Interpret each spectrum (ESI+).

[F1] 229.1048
93.0702 Th / 4 = C7H9+ (loss of C2H9NaO5)
95.0492 Th / 31 = C6H7O+ (loss of C3H11NaO4)
95.0856 Th / 5 = C7H11+ (loss of C2H7NaO5)
99.0441 Th / 33 = C5H7O2+ (loss of C4H11NaO3)
107.0855 Th / 5 = C8H11+ (loss of CH7NaO5)
109.0649 Th / 15 = C7H9O+ (loss of C2H9NaO4)
123.0806 Th / 5 = C8H11O+ (loss of CH7NaO4)
135.0802 Th / 6 = C9H11O+ (loss of H7NaO4)
151.0755 Th / 6 = C9H11O2+ (loss of H7NaO3)
151.1118 Th / 7
153.0911 Th / 11 = C9H13O2+ (loss of H5NaO3)
165.0910 Th / 8
169.1223 Th / 13
183.0902 Th / 15
193.0854 Th / 6
211.0982 Th / 5
211.1207 Th / 6
229.1036 Th / 100 = precursor
ID: Tentative composition C9H18NaO5+. The call may need more than this one scan. It comes off at 220 s.

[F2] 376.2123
107.0856 Th / 4 = C8H11+
109.0647 Th / 2 = C7H9O+
153.0913 Th / 3 = C9H13O2+
206.1178 Th / 16 = C12H16NO2+ (loss of C9H14O3)
235.0964 Th / 2 = C13H15O4+ (loss of C8H15NO)
263.0909 Th / 3 = C14H15O5+ (loss of C7H15N)
281.1023 Th / 3
295.1180 Th / 3
298.1803 Th / 2 = C19H24NO2+ (loss of C2H6O3)
313.1279 Th / 2
323.1123 Th / 2
323.1492 Th / 2
327.1084 Th / 2
332.2221 Th / 5 = C20H30NO3+ (loss of CO2)
341.1227 Th / 3
345.1751 Th / 2
358.2020 Th / 11 = C21H28NO4+ (loss of H2O)
376.2119 Th / 100 = precursor
ID: C21H30NO5+; most likely C21H29NO5 as [M+H]+. No structure assigned. It comes off at 302 s.

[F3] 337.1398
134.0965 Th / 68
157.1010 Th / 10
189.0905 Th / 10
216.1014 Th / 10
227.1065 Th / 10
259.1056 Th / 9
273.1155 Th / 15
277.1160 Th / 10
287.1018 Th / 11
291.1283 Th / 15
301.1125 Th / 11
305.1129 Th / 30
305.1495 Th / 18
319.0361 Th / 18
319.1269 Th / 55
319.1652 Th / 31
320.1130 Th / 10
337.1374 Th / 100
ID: Losses from the precursor: NH3 to 320.1130, CH4O to 305.1129. By mass alone: 157.1010 C12H13+, 134.0965 C9H12N+. No confident formula. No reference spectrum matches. It comes off at 225 s.

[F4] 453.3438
100.1122 Th / 34 = C6H14N+
209.1646 Th / 22 = C12H21N2O+
227.1755 Th / 100 = C12H23N2O2+
371.1142 Th / 4
417.1252 Th / 8
435.1353 Th / 6
ID: Tentative composition C24H45N4O4+. It comes off at 181 s.

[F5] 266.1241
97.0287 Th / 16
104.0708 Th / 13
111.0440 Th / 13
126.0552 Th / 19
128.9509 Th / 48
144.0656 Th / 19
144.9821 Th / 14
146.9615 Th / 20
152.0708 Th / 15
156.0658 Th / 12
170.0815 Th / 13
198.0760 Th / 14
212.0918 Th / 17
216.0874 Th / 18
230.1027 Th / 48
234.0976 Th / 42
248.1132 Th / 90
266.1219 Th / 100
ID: Losses from the precursor: H2O to 248.1132, CH4O to 234.0976, 2 H2O to 230.1027, 3 H2O to 212.0918. By mass alone: 144.0656 C6H10NO3+, 104.0708 C4H10NO2+. No confident formula. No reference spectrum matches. It comes off at 47 s.

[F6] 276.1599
84.0811 Th / 1 = C5H10N+ (loss of C11H12O3)
110.0604 Th / 1 = C6H8NO+ (loss of C10H14O2)
126.0552 Th / 1 = C6H8NO2+ (loss of C10H14O)
128.0706 Th / 1 = C6H10NO2+ (loss of C10H12O)
148.1121 Th / 1 = C10H14N+ (loss of C6H8O3)
152.0708 Th / 1 = C8H10NO2+ (loss of C8H12O)
168.0655 Th / 1 = C8H10NO3+ (loss of C8H12)
184.0612 Th / 1
202.1067 Th / 2
216.1024 Th / 1 = C13H14NO2+ (loss of C3H8O)
230.1179 Th / 2 = C14H16NO2+ (loss of C2H6O)
232.1331 Th / 1 = C14H18NO2+ (loss of C2H4O)
241.1075 Th / 1
258.1104 Th / 1
258.1505 Th / 3
259.1447 Th / 1
262.0344 Th / 2
276.1600 Th / 100 = precursor
ID: C16H22NO3+; most likely C16H21NO3 as [M+H]+. No structure assigned. It comes off at 129 s.
Candidates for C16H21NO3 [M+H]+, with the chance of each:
- 20% Annotine, CC12CC34C5CCCN3CC=CC4(O)C1CC5OC2=O
- 5% CC1CC23C4=C(O)C(=O)C(C1O)C2CCCN3CC=C4
- 4% CC1CC2C(=O)C(O)=C3C=CCN4CCCC2(O)C34C1
- 71% other

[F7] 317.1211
81.0700 Th / 8 = C6H9+
83.0856 Th / 3 = C6H11+
93.0700 Th / 8 = C7H9+
95.0855 Th / 8 = C7H11+
105.0698 Th / 3 = C8H9+
107.0855 Th / 6 = C8H11+
109.0649 Th / 3 = C7H9O+
121.0648 Th / 5 = C8H9O+ (loss of C4H13NaO7)
121.1011 Th / 4 = C9H13+ (loss of C3H9NaO8)
123.1167 Th / 5 = C9H15+ (loss of C3H7NaO8)
131.0853 Th / 3 = C10H11+ (loss of C2H11NaO8)
135.0803 Th / 4 = C9H11O+ (loss of C3H11NaO7)
153.0909 Th / 2 = C9H13O2+ (loss of C3H9NaO6)
163.0756 Th / 4 = C10H11O2+ (loss of C2H11NaO6)
173.1325 Th / 6
181.0859 Th / 4 = C10H13O3+ (loss of C2H9NaO5)
229.0884 Th / 3
317.1203 Th / 100 = precursor
ID: C12H22NaO8+; most likely C12H22O8 as [M+Na]+. No structure assigned. Another ion of the same compound would help confirm this. It comes off at 270 s.

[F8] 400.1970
75.0443 Th / 21 = C3H7O2+
89.0598 Th / 99 = C4H9O2+
101.0597 Th / 16 = C5H9O2+
103.0754 Th / 60 = C5H11O2+
113.0597 Th / 23 = C6H9O2+
115.0754 Th / 25 = C6H11O2+
117.0546 Th / 100 = C5H9O3+
131.0703 Th / 38 = C6H11O3+
133.0859 Th / 66 = C6H13O3+
147.1016 Th / 40 = C7H15O3+
173.1172 Th / 20 = C9H17O3+
191.1277 Th / 31 = C9H19O4+
338.0389 Th / 20
347.1493 Th / 19 = C19H23O6+ (loss of 2 H2O + NH3)
365.1221 Th / 17
365.1602 Th / 23 = C19H25O7+ (loss of H2O + NH3)
383.0603 Th / 70
383.2656 Th / 29
ID: C19H30NO8+; most likely C19H26O8 as [M+NH4]+. No structure assigned. It comes off at 311 s.

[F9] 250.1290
84.0446 Th / 9 = C4H6NO+ (loss of C6H14O5)
96.0444 Th / 11 = C5H6NO+ (loss of C5H14O5)
97.0284 Th / 7 = C5H5O2+ (loss of C5H15NO4)
98.0601 Th / 10 = C5H8NO+ (loss of C5H12O5)
111.0440 Th / 7 = C6H7O2+ (loss of C4H13NO4)
114.0550 Th / 4 = C5H8NO2+ (loss of C5H12O4)
126.0550 Th / 26 = C6H8NO2+ (loss of C4H12O4)
128.0707 Th / 4 = C6H10NO2+ (loss of C4H10O4)
138.0550 Th / 100 = C7H8NO2+ (loss of C3H12O4)
140.0705 Th / 7 = C7H10NO2+ (loss of C3H10O4)
158.0814 Th / 12 = C7H12NO3+ (loss of C3H8O3)
168.0656 Th / 32 = C8H10NO3+ (loss of C2H10O3)
182.0813 Th / 8 = C9H12NO3+ (loss of CH8O3)
200.0915 Th / 13 = C9H14NO4+ (loss of CH6O2)
218.1023 Th / 16 = C9H16NO5+ (loss of CH4O)
232.1163 Th / 6
ID: [M+H]+ of C10H19NO6; a weak lead is COC1OC(CO)C(OC)C(O)C1NC(C)=O or something close to it. It comes off at 58 s.

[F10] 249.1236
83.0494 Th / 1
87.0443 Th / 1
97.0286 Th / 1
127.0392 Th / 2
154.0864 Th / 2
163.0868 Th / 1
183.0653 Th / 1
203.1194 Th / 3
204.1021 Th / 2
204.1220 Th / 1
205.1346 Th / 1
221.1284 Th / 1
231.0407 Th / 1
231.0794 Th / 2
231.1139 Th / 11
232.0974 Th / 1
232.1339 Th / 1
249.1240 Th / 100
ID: Composition C13H17N2O3+; not identified further. It comes off at 134 s.

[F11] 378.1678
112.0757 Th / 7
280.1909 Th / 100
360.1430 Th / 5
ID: Losses from the precursor: H3PO4 to 280.1909. By mass alone: 112.0757 C6H10NO+. No confident formula. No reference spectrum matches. It comes off at 210 s.

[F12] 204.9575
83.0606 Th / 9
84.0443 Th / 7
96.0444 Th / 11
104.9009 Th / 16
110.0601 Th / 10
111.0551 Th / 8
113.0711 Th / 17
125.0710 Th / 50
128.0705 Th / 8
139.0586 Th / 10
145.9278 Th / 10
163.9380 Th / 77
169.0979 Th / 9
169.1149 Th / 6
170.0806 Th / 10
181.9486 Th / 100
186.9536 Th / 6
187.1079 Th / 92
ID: Reads as inorganic or metal-containing ion. This scan alone may not settle the call. It comes off at 38 s.

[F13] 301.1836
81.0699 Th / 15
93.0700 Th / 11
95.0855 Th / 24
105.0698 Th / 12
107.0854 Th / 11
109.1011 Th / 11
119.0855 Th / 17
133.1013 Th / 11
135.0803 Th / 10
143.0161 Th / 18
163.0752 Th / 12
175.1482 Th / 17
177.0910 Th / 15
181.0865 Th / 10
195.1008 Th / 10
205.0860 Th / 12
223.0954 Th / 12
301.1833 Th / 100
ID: Tentative formulas, best first: C16H29O3S+, score 0.62. Under C16H29O3S+: peaks explained: 195.1008 C11H15O3+, 181.0865 C10H13O3+, 175.1482 C13H19+, 163.0752 C10H11O2+, 143.0161 C6H7O2S+, 135.0803 C9H11O+, 133.1013 C10H13+, 119.0855 C9H11+, 109.1011 C8H13+, 107.0854 C8H11+, 105.0698 C8H9+, 95.0855 C7H11+, 93.0700 C7H9+, 81.0699 C6H9+. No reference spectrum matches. It comes off at 309 s.

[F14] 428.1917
87.0442 Th / 5 = C4H7O2+
89.0599 Th / 6 = C4H9O2+
101.0599 Th / 56 = C5H9O2+
117.0547 Th / 100 = C5H9O3+
161.0811 Th / 11 = C7H13O4+
ID: C20H30NO9+; most likely C20H26O9 as [M+NH4]+. No structure assigned. This scan alone may not settle the call. It comes off at 358 s.

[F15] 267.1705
89.0598 Th / 22
117.0546 Th / 100 = C5H9O3+ (loss of C9H14N2)
133.0859 Th / 13
231.1493 Th / 14 = C14H19N2O+ (loss of 2 H2O)
249.1593 Th / 8 = C14H21N2O2+ (loss of H2O)
267.1701 Th / 36 = precursor
ID: Composition C14H23N2O3+; not identified further. This scan alone may not settle the call. It comes off at 206 s.

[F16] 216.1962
81.0702 Th / 5 = C6H9+ (loss of C6H17NO2)
83.0858 Th / 11 = C6H11+ (loss of C6H15NO2)
93.0700 Th / 6 = C7H9+ (loss of C5H17NO2)
95.0856 Th / 5 = C7H11+ (loss of C5H15NO2)
97.0649 Th / 6 = C6H9O+ (loss of C6H17NO)
107.0857 Th / 7 = C8H11+ (loss of C4H15NO2)
111.0806 Th / 8 = C7H11O+ (loss of C5H15NO)
129.0911 Th / 4 = C7H13O2+ (loss of C5H13N)
130.0945 Th / 6
139.0754 Th / 10
149.1327 Th / 15 = C11H17+ (loss of CH9NO2)
156.1105 Th / 5
156.1384 Th / 6 = C9H18NO+ (loss of C3H8O)
167.1432 Th / 5 = C11H19O+ (loss of CH7NO)
181.1225 Th / 10
184.1337 Th / 27
184.1698 Th / 73 = C11H22NO+ (loss of CH4O)
216.1957 Th / 100 = precursor
ID: C12H26NO2+; most likely C12H25NO2 as [M+H]+. No structure assigned. It comes off at 371 s.
Candidates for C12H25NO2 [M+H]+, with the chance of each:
- 12% methyl 11-aminoundecanoate, COC(=O)CCCCCCCCCCN
- 88% other

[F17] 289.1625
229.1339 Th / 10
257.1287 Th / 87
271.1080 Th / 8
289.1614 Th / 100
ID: Composition C12H26NaO6+; not identified further. Another ion of the same compound would help confirm this. It comes off at 224 s.

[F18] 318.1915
95.0856 Th / 8 = C7H11+
97.0649 Th / 41 = C6H9O+
99.0442 Th / 100 = C5H7O2+
101.0599 Th / 10 = C5H9O2+
109.0647 Th / 6 = C7H9O+
115.0755 Th / 18 = C6H11O2+
123.0805 Th / 5 = C8H11O+ (loss of C7H17NO5)
157.0861 Th / 37 = C8H13O3+ (loss of C7H15NO3)
181.0860 Th / 5
195.1022 Th / 5
209.0809 Th / 5
223.0966 Th / 7 = C12H15O4+ (loss of C3H13NO2)
227.1277 Th / 6 = C12H19O4+ (loss of C3H9NO2)
241.1073 Th / 6 = C12H17O5+ (loss of C3H11NO)
251.0918 Th / 6
255.1223 Th / 8 = C13H19O5+ (loss of C2H9NO)
269.1015 Th / 6
283.1527 Th / 6
ID: C15H28NO6+; most likely C15H24O6 as [M+NH4]+. No structure assigned. It comes off at 367 s.

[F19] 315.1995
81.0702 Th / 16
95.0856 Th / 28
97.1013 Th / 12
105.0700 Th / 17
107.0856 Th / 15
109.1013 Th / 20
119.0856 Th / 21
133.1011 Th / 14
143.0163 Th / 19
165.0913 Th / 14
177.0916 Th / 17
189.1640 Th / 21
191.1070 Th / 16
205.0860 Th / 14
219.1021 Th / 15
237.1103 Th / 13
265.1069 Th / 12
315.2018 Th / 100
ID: By mass alone: 109.1013 C8H13+, 107.0856 C8H11+, 105.0700 C8H9+, 97.1013 C7H13+, 95.0856 C7H11+, 81.0702 C6H9+. Tentative formulas, best first: C17H31O3S+, score 0.12. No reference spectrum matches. It comes off at 370 s.

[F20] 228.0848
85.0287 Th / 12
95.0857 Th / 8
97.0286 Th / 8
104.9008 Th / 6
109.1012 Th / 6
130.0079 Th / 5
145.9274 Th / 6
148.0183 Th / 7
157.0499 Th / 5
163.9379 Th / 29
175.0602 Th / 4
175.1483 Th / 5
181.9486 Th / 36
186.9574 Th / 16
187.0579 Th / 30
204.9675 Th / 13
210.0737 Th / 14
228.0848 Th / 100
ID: Tentative composition C8H15NNaO5+. Another ion of the same compound would help confirm this. It comes off at 44 s.

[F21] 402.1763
243.1013 Th / 31 = C15H15O3+ (loss of C3H13NO6)
261.1131 Th / 41 = C15H17O4+ (loss of C3H11NO5)
271.0976 Th / 26 = C16H15O4+ (loss of C2H13NO5)
275.1287 Th / 34 = C16H19O4+ (loss of C2H9NO5)
289.1081 Th / 56 = C16H17O5+ (loss of C2H11NO4)
303.1237 Th / 49 = C17H19O5+ (loss of CH9NO4)
307.1188 Th / 53 = C16H19O6+ (loss of C2H9NO3)
317.1029 Th / 33 = C17H17O6+ (loss of CH11NO3)
321.1343 Th / 72 = C17H21O6+ (loss of CH7NO3)
331.1178 Th / 27 = C18H19O6+ (loss of H9NO3)
335.1126 Th / 47 = C17H19O7+ (loss of CH9NO2)
339.1456 Th / 44
349.1293 Th / 72 = C18H21O7+ (loss of 2 H2O + NH3)
349.1671 Th / 32
353.1233 Th / 29 = C17H21O8+ (loss of CH7NO)
367.1405 Th / 100
384.2213 Th / 30
385.1486 Th / 40 = C18H25O9+ (loss of NH3)
ID: C18H28NO9+; most likely C18H24O9 as [M+NH4]+. No structure assigned. It comes off at 276 s.

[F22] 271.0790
93.0700 Th / 8 = C7H9+ (loss of C3H7NaO7)
95.0855 Th / 8 = C7H11+ (loss of C3H5NaO7)
105.0699 Th / 7 = C8H9+ (loss of C2H7NaO7)
107.0856 Th / 9 = C8H11+ (loss of C2H5NaO7)
119.0855 Th / 10 = C9H11+ (loss of CH5NaO7)
123.0805 Th / 8 = C8H11O+ (loss of C2H5NaO6)
147.0807 Th / 11
151.0755 Th / 10 = C9H11O2+ (loss of CH5NaO5)
165.0909 Th / 13
175.0755 Th / 11
179.0707 Th / 8 = C10H11O3+ (loss of H5NaO4)
179.1068 Th / 9
193.0857 Th / 19
207.1017 Th / 12
225.1116 Th / 8
235.0964 Th / 7
253.1063 Th / 14
271.0793 Th / 100 = precursor
ID: C10H16NaO7+; most likely C10H16O7 as [M+Na]+. No structure assigned. Another ion of the same compound would help confirm this. It comes off at 274 s.

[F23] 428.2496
87.0442 Th / 8 = C4H7O2+
89.0599 Th / 8 = C4H9O2+
101.0599 Th / 55 = C5H9O2+
117.0547 Th / 100 = C5H9O3+
161.0811 Th / 13 = C7H13O4+
287.1267 Th / 5
315.1212 Th / 5
333.1317 Th / 6
347.1473 Th / 5
351.1419 Th / 4
361.1263 Th / 5
375.1416 Th / 5
393.1519 Th / 9
411.1636 Th / 5
ID: C18H38NO10+; most likely C18H34O10 as [M+NH4]+. No structure assigned. This scan alone may not settle the call. It comes off at 360 s.

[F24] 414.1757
89.0597 Th / 53 = C4H9O2+
99.0439 Th / 26 = C5H7O2+
117.0546 Th / 35 = C5H9O3+
273.1125 Th / 37 = C16H17O4+ (loss of C3H11NO5)
287.1277 Th / 26 = C17H19O4+ (loss of C2H9NO5)
301.1072 Th / 42 = C17H17O5+ (loss of C2H11NO4)
315.1224 Th / 34 = C18H19O5+ (loss of CH9NO4)
319.1177 Th / 46 = C17H19O6+ (loss of C2H9NO3)
333.1330 Th / 55 = C18H21O6+ (loss of CH7NO3)
337.1281 Th / 30 = C17H21O7+ (loss of C2H7NO2)
347.1131 Th / 31 = C18H19O7+ (loss of CH9NO2)
351.1441 Th / 50 = C18H23O7+ (loss of CH5NO2)
361.1278 Th / 52 = C19H21O7+ (loss of 2 H2O + NH3)
361.1655 Th / 38
365.1238 Th / 27 = C18H21O8+ (loss of CH7NO)
379.1371 Th / 100
379.1773 Th / 27
397.1483 Th / 47 = C19H25O9+ (loss of NH3)
ID: C19H28NO9+; most likely C19H24O9 as [M+NH4]+. No structure assigned. It comes off at 295 s.

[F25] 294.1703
115.0756 Th / 2 = C6H11O2+ (loss of C10H13NO2)
134.0966 Th / 2 = C9H12N+ (loss of C7H12O4)
164.1072 Th / 2 = C10H14NO+ (loss of C6H10O3)
165.0544 Th / 2 = C9H9O3+ (loss of C7H15NO)
178.1591 Th / 4 = C12H20N+ (loss of C4H4O4)
209.0813 Th / 2 = C11H13O4+ (loss of C5H11N)
216.1029 Th / 1 = C13H14NO2+ (loss of C3H10O2)
216.1386 Th / 1 = C14H18NO+ (loss of C2H6O3)
234.1498 Th / 1 = C14H20NO2+ (loss of C2H4O2)
248.1267 Th / 2
249.1599 Th / 2
262.1085 Th / 2
276.0873 Th / 2
276.1239 Th / 9
276.1609 Th / 3
277.1218 Th / 3
277.1553 Th / 2
294.1702 Th / 100 = precursor
ID: Tentative composition C16H24NO4+. It comes off at 183 s.

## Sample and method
Source given for the study: environmental samples
Mass spectrometer: Q Exactive
Preparation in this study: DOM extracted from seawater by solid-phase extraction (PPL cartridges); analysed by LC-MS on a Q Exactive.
Sample metadata: method: Q Exactive LC-MS; setting: coral reef; material: coral reef seawater dissolved organic matter; extract: solid-phase extraction (PPL)
Study: DOM - Curacao Coral Reef
Tags: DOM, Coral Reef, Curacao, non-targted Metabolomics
